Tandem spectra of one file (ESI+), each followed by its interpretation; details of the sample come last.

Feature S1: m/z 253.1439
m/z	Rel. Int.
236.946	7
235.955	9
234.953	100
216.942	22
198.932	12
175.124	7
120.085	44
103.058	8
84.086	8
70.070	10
Tentative composition C14H21O4+. The call may need more than this one scan. Much of the strong signal is not assigned to this ion. tR 96 s.

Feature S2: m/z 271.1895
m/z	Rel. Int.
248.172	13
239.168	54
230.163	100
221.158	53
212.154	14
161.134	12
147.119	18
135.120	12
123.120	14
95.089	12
Formula: undetermined. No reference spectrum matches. tR 432 s.

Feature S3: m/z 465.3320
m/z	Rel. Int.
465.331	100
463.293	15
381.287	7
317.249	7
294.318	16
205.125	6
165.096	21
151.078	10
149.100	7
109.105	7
Formula: undetermined. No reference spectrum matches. tR 442 s.

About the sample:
Organism or sample type: Mus musculus
Mass spectrometer: impact
Sample metadata: infection phase: post; method: LC-MS C18 positive ESI, maXis Impact; health: healthy; material: feces; latitude and longitude as deposited: 32.84 N, 117.26 W; treatment: uninfected control; extract: 50% methanol; time: day 90 post-infection
Accession: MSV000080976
